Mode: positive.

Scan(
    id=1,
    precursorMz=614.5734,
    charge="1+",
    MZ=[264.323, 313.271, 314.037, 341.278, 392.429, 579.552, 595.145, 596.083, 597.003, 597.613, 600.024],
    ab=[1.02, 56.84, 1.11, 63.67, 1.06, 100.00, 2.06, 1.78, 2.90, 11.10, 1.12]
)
Tentative composition C37H76NO5+. Much of the strong signal is not assigned to this ion. RT = 1463 s

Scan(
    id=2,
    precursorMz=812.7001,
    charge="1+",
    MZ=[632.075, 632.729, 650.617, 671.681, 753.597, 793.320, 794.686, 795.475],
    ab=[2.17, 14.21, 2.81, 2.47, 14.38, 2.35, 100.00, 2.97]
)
Probably HexCer 42:1;O2, C48H93NO8, as [M+H]+. Estimated probability 0.74. RT = 1474 s.
Peaks:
- 794.686 = C48H92NO7+ (loss of H2O)

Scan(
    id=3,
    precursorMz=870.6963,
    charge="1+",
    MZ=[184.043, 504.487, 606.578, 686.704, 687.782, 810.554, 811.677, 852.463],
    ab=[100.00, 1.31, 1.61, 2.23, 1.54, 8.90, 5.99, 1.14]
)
Tentative composition C50H97NO8P+. A better scan would help confirm this. RT = 1467 s

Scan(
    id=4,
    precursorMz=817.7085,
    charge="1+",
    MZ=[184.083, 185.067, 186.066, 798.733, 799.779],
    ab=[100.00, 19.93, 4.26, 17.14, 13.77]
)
Tentative composition C47H96N2O6P+. The selected precursor is its M+2 isotope peak. RT = 1466 s

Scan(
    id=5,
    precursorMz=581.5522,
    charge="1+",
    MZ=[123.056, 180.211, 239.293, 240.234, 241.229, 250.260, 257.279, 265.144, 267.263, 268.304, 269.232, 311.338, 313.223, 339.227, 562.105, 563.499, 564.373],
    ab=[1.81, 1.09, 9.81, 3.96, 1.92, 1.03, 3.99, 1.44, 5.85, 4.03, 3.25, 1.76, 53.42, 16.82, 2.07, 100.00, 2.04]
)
Tentative composition C37H73O4+. This ion alone may not settle the call. Much of the strong signal is not assigned to this ion. RT = 1468 s

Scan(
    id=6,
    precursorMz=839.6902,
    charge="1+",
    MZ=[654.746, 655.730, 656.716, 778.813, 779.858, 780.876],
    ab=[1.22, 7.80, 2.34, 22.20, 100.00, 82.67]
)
Tentative composition C47H95N2NaO6P+. The selected precursor is its M+2 isotope peak. RT = 1471 s

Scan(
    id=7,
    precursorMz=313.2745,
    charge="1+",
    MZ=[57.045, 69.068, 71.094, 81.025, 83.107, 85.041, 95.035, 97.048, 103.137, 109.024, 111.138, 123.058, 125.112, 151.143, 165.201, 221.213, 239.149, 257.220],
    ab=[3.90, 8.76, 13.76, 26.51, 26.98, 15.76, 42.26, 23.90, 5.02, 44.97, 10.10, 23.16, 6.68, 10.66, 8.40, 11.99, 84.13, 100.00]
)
Tentative composition C19H37O3+. A better scan would help confirm this. Much of the strong signal is not assigned to this ion. RT = 1463 s

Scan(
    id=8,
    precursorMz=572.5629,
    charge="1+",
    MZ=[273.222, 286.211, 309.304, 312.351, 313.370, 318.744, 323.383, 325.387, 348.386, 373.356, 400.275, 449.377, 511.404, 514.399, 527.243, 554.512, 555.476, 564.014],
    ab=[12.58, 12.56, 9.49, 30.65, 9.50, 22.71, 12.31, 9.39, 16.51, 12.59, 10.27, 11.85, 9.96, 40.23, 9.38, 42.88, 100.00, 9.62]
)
Tentative composition C35H74NO4+. A better scan would help confirm this. RT = 1472 s

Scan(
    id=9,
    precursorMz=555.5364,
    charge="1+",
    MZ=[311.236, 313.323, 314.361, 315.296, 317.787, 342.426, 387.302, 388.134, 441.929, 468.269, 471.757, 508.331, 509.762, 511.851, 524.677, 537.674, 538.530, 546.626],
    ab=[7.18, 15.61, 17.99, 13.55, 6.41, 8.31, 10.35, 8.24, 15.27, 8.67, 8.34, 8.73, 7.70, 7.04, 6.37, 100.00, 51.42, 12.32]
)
Tentative composition C35H71O4+. This ion alone may not settle the call. Much of the strong signal is not assigned to this ion. RT = 1472 s

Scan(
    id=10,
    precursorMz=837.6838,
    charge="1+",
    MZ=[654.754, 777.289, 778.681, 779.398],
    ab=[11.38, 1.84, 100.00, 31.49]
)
Tentative composition C47H95N2NaO6P+. RT = 1465 s

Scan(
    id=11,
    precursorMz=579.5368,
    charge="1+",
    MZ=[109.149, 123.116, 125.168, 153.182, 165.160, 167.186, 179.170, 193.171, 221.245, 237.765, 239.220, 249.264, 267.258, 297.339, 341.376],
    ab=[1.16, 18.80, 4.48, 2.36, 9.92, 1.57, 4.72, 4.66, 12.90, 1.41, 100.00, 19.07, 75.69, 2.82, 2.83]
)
Composition C37H71O4+; not identified further. A better scan would help confirm this. Much of the strong signal is not assigned to this ion. RT = 1461 s

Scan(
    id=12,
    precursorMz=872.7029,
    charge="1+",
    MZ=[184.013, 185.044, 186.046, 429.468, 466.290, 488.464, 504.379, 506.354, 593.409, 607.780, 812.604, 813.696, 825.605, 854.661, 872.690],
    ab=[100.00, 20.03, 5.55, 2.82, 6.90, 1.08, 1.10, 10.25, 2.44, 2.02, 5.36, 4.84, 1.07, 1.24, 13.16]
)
Tentative composition C50H97NO8P+. The selected precursor is its M+2 isotope peak. Estimated probability 0.74. RT = 1460 s

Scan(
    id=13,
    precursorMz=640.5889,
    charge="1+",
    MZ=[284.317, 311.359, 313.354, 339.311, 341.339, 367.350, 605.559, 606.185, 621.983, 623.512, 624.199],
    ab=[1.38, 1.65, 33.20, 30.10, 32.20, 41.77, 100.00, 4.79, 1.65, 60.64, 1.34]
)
Tentative composition C39H78NO5+. RT = 1465 s

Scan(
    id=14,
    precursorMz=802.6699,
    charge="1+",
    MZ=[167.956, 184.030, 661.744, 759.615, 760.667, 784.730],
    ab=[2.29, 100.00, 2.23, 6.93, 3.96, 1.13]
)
Composition C46H93NO7P+; not identified further. A better scan would help confirm this. RT = 1455 s

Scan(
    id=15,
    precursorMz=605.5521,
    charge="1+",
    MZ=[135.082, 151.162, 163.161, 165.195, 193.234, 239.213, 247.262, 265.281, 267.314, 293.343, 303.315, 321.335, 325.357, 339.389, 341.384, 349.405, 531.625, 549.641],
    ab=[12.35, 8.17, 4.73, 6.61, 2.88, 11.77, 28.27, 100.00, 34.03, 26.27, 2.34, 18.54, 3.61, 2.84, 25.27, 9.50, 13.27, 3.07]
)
Tentative composition C39H73O4+. A better scan would help confirm this. Much of the strong signal is not assigned to this ion. RT = 1466 s

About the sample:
Species: Homo sapiens
Acquired on: LTQ Orbitrap Velos
Preparation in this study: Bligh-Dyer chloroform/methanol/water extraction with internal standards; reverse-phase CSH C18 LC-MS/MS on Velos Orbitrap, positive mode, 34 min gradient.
Treatment: viral protein NSP5 C145A mutant plasmid
Time: 48 h
Material: cells
Strain: HEK293T
Dataset: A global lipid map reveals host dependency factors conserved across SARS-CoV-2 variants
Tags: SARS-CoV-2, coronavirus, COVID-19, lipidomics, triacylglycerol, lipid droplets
